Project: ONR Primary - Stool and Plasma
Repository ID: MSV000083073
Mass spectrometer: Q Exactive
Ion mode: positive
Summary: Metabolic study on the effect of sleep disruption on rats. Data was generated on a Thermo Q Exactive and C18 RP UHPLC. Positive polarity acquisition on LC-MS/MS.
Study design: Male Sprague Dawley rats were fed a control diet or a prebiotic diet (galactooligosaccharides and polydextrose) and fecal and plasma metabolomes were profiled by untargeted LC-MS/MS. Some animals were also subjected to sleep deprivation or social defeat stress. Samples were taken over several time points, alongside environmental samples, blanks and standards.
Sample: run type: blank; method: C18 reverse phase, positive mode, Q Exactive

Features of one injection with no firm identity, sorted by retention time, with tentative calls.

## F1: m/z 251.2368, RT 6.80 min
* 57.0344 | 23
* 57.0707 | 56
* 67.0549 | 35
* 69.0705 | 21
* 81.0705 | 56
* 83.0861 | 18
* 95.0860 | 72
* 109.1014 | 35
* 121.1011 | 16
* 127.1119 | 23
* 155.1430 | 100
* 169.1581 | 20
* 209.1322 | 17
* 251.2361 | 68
Ion C17H31O+, likely [M+H]+ of C17H30O; structure open. Likely class: Organooxygen compounds. Confidence 0.80.
Ranked candidates for C17H30O [M+H]+: CCCCCCCCC(=O)C=CC1CCCCC1 (in silico) (0.11); none of these (0.89)

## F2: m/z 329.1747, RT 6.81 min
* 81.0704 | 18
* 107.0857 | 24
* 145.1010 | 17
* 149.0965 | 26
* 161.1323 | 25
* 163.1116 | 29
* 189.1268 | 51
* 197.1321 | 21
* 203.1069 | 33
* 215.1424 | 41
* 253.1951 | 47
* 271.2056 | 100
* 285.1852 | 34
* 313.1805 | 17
Mass differences fit CO2 to 285.1852, C5H8O4 to 197.1321. Ion formula C20H25O4+; adduct and structure open. Confidence 0.99.

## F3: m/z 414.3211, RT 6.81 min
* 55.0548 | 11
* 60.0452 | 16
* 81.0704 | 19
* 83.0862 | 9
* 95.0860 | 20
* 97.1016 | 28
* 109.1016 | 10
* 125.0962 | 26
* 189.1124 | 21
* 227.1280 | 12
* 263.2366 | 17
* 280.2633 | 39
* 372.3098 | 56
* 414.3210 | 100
Ion formula probably C23H44NO5+. Confidence 0.88.

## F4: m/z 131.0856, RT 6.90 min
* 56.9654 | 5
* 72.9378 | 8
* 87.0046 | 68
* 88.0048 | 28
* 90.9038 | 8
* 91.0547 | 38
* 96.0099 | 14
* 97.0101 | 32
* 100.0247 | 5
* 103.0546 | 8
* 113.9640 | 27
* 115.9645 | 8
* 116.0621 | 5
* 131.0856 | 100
Mass differences fit C2H4 to 103.0546. Fragments: 103.0546 C8H7+, 91.0547 C7H7+. Ion formula probably C10H11+. Some main peaks are unassigned, so the spectrum may be mixed.

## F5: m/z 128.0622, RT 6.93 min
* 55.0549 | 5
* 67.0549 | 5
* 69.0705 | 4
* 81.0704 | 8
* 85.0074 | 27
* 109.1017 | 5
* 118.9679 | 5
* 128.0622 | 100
Unknown.

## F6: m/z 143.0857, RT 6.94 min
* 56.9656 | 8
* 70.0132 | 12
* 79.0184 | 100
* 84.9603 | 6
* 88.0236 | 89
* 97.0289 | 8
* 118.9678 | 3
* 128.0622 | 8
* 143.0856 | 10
Ion formula probably C11H11+. May be an in-source fragment. Some main peaks are unassigned, so the spectrum may be mixed.

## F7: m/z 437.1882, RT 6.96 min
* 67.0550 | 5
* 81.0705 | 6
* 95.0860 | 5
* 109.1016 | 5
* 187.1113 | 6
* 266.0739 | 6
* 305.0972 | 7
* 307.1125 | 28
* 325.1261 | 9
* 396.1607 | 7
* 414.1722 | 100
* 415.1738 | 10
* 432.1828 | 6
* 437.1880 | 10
By mass alone: 109.1016 C8H13+, 95.0860 C7H11+, 81.0705 C6H9+.

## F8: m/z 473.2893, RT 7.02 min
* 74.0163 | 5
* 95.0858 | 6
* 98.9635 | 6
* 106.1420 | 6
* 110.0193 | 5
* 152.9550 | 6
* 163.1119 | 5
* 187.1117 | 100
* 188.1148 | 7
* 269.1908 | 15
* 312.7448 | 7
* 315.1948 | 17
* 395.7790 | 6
Ion formula probably C28H41O6+. A better scan would help confirm this. Confidence 0.72.
Ranked candidates for C28H40O6 [M+H]+: CCC(C)C(=O)C(C)C1=CC(=O)C2=C(OC3(C)CCC4OC(C)(C)C(O)CCC4(C)C3C2)C1=O (0.08); Cochlioquinone b, CCC(C)C(=O)C(C)C1=CC(=O)C2=C(OC3(C)CCC4OC(C(C)(C)O)CCC4(C)C3C2)C1=O (0.07); none of these (0.85)

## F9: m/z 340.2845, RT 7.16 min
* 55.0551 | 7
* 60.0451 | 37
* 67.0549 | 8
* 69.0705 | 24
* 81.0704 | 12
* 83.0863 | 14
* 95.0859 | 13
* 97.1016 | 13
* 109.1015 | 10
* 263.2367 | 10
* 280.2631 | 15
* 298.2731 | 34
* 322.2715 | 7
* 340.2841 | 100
Mass differences fit C2H4O2 to 280.2631. Ion C20H38NO3+, likely [M+H]+ of C20H37NO3; structure open. Confidence 0.78.

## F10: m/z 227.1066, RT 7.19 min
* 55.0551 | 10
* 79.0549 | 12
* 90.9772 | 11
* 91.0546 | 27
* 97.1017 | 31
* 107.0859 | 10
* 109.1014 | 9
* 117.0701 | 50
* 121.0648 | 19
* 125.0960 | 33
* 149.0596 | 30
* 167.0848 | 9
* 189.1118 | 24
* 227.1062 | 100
Mass differences fit C2H4O2 to 167.0848, C6H6 to 149.0596. Assigned ions: 149.0596 C9H9O2+, 117.0701 C9H9+. Ion C15H15O2+, likely [M+H]+ of C15H14O2; structure open. Confidence 0.71.
Ranked candidates for C15H14O2 [M+H]+: Pinosylvin methyl ether, COc1cc(O)cc(C=Cc2ccccc2)c1 (0.36); 2-methyl-2-phenyl-3H-1-benzofuran-5-ol, CC1(c2ccccc2)Cc2cc(O)ccc2O1 (0.04); 4-[(1S)-1-phenylprop-2-enyl]benzene-1,3-diol, C=CC(c1ccccc1)c1ccc(O)cc1O (0.04); none of these (0.56)

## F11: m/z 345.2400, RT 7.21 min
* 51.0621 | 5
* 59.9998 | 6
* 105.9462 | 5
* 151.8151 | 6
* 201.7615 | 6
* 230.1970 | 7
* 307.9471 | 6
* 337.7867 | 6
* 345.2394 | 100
Ion formula C20H34NaO3+; adduct and structure open. Another ion of the same compound would help confirm this.

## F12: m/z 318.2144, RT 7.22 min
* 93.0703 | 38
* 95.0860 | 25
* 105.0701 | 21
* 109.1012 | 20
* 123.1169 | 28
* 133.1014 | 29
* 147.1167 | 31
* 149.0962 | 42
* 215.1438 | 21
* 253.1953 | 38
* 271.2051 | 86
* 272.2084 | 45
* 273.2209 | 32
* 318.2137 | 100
Mass differences fit CH2O2 to 272.2084. Ion formula probably C20H29O3+. What was isolated is the M+1 isotope of that ion. Confidence 0.63.

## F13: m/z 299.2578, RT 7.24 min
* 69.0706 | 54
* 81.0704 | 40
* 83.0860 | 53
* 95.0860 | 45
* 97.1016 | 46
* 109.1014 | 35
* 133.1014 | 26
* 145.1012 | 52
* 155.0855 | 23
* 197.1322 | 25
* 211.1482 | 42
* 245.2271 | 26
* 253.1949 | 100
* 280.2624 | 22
Mass differences fit 3 H2O to 245.2271. Ion formula C18H35O3+; adduct and structure open. Confidence 1.00.

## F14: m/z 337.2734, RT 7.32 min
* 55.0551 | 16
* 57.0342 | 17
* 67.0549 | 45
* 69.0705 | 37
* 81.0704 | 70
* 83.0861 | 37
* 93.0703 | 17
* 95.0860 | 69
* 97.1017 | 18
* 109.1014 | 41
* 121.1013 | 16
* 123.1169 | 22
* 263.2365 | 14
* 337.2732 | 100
Tentatively the lipid MG 18:2 (C21H38O4, [M+H-H2O]+). Confidence 0.63.

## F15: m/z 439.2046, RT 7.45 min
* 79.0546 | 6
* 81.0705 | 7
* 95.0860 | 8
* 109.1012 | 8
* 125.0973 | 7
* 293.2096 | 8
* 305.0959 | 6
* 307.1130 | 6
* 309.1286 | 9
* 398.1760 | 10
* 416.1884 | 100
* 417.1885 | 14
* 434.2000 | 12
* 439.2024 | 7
By mass alone: 109.1012 C8H13+, 95.0860 C7H11+, 81.0705 C6H9+, 79.0546 C6H7+.

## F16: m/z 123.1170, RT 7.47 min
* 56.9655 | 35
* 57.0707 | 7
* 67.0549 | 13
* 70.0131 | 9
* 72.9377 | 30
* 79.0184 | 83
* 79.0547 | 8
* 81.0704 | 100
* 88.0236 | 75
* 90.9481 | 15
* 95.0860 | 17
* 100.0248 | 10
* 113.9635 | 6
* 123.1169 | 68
Mass differences fit C2H4 to 95.0860, C3H6 to 81.0704, C4H8 to 67.0549. Fragments: 95.0860 C7H11+, 81.0704 C6H9+. Ion formula C9H15+; adduct and structure open.

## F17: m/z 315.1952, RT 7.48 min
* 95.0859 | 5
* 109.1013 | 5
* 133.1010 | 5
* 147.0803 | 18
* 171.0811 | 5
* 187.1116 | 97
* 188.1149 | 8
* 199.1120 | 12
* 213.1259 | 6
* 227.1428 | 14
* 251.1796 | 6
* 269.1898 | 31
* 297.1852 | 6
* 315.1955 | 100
Mass differences fit CH2O2 to 269.1898. Fragment formulas: 269.1898 C19H25O+, 251.1796 C19H23+, 227.1428 C16H19O+, 199.1120 C14H15O+, 187.1116 C13H15O+, 147.0803 C10H11O+. [M+H]+ of C20H26O3; a weak lead is CC(C)c1ccc2c(c1)C(=O)CC1C(C)(C(=O)O)CCCC21C or something close to it. Likely class: Prenol lipids. Confidence 0.58.
Ranked candidates for C20H26O3 [M+H]+: CC(C)c1ccc2c(c1)C(=O)CC1C(C)(C(=O)O)CCCC21C (0.37); CC(C)c1ccc2c(c1)C(=O)CC1C(C)(OC=O)CCCC21C (0.08); 12-Oxograndiflorenic acid, C=C1CC23CCC4C(C)(C(=O)O)CCCC4(C)C2=CC(=O)C1C3 (0.06); CC(C)c1ccc2c(c1)CC(=O)C1C(C)(C(=O)O)CCCC21C (0.05); CC(C)c1ccc2c(c1)C(=O)CC1(C)C(C(=O)O)CCCC21C (0.04); none of these (0.40)

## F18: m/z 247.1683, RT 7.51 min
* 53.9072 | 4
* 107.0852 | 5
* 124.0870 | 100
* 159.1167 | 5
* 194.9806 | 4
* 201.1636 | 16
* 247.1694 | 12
Mass differences fit CH2O2 to 201.1636. Fragments: 201.1636 C15H21+, 159.1167 C12H15+, 107.0852 C8H11+. Ion formula probably C16H23O2+.

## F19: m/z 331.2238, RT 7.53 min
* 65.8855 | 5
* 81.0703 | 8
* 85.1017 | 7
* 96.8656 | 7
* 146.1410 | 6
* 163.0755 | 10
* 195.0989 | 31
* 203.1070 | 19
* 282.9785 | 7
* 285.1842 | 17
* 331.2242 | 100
Ion formula probably C19H32NaO3+. Another ion of the same compound would help confirm this.

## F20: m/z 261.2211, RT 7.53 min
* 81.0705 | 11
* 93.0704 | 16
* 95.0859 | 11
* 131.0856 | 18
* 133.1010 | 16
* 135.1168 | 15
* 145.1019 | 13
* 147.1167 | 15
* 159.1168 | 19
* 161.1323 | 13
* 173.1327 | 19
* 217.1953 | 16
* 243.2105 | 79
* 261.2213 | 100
Mass differences fit H2O to 243.2105. Tentatively the lipid FA 18:3 (C18H30O2, [M+H-H2O]+). Confidence 0.53.

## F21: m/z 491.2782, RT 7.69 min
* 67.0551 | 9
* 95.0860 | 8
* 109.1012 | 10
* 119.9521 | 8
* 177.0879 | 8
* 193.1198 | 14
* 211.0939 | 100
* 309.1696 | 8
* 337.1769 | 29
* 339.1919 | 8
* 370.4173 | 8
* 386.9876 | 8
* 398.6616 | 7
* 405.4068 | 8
By mass alone: 109.1012 C8H13+, 95.0860 C7H11+.

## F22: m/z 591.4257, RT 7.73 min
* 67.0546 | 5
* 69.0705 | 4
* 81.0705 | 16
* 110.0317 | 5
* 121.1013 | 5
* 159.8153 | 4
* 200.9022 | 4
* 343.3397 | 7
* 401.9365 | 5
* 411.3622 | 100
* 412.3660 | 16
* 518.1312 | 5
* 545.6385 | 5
Mass differences fit C6H12O6 to 411.3622. Peaks explained: 411.3622 C29H47O+, 121.1013 C9H13+, 81.0705 C6H9+. Ion C35H59O7+, likely [M+H]+ of C35H58O7; structure open. Confidence 0.83.
Ranked candidates for C35H58O7 [M+H]+: CCC(CCC(C)C1CCC2C3C(=O)C=C4CC(OC5OC(CO)C(O)C(O)C5O)CCC4(C)C3CCC12C)C(C)C (0.13); none of these (0.87)

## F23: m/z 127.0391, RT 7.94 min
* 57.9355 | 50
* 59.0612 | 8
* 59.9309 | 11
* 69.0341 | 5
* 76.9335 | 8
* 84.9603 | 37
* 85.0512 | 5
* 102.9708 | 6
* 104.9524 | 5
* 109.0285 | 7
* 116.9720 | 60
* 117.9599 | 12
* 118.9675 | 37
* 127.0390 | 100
Likely inorganic or metal-containing ion. Confidence 0.80.

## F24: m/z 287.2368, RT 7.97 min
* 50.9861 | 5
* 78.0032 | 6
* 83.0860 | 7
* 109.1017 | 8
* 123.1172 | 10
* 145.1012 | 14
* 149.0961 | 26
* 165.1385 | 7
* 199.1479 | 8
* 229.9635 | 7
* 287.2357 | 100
Tentative formulas, best first: C20H31O+ 0.82. If C20H31O+: fragments: 149.0961 C10H13O+, 145.1012 C11H13+.

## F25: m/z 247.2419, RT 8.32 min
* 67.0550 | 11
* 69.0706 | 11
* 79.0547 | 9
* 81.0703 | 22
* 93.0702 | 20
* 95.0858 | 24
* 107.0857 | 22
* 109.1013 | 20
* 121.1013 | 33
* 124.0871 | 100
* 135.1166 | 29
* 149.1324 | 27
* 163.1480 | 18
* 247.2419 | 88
Ion formula C18H31+; adduct and structure open. Confidence 1.00.
Ranked candidates: octadeca-7,9,12-trien-6-ol, CCCCCC=CCC=CC=CC(O)CCCCC as [M+H-H2O]+ (0.16); octadeca-9,12,15-trien-8-ol, CCC=CCC=CCC=CC(O)CCCCCCC as [M+H-H2O]+ (0.08); octadeca-3,6,9,12-tetraene, CCC=CCC=CCC=CCC=CCCCCC as [M+H]+ (0.06); none of these (0.70)

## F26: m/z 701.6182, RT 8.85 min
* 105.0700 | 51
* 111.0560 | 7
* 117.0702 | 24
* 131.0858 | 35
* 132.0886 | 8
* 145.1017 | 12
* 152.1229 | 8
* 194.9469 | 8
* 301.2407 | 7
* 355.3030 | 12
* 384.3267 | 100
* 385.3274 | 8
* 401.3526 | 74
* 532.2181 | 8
[M+H]+ of C44H80N2O4; a weak lead is CCCCCCC(O)CCCCCCCCCCC(=O)NCc1cccc(CNC(=O)CCCCCCCCCCC(O)CCCCCC)c1 or something close to it. Confidence 0.51.
Ranked candidates for C44H80N2O4 [M+H]+: CCCCCCC(O)CCCCCCCCCCC(=O)NCc1cccc(CNC(=O)CCCCCCCCCCC(O)CCCCCC)c1 (0.51); none of these (0.49)

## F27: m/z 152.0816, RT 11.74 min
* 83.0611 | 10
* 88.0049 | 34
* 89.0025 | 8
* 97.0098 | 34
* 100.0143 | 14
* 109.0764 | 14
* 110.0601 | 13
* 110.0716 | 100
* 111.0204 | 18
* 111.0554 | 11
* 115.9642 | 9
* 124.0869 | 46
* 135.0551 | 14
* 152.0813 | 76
Mass differences fit NH3 to 135.0551, CO to 124.0869, C2H2O to 110.0716, HNCO to 109.0764. Ion formula C7H10N3O+; adduct and structure open. A better scan would help confirm this. Confidence 0.98.

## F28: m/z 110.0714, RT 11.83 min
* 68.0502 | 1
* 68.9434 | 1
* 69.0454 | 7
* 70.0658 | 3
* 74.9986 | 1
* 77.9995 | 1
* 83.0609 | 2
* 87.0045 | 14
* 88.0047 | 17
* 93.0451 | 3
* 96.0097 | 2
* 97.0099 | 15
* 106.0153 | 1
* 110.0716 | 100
Mass differences fit NH3 to 93.0451, HCN to 83.0609. Ion formula C5H8N3+; adduct and structure open. A better scan would help confirm this.

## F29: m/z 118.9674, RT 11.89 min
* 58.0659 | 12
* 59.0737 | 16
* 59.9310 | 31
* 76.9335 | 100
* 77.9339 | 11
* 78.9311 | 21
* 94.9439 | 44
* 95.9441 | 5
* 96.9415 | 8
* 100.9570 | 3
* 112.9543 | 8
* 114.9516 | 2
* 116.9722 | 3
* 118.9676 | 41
Likely inorganic or metal-containing ion. Confidence 0.80.
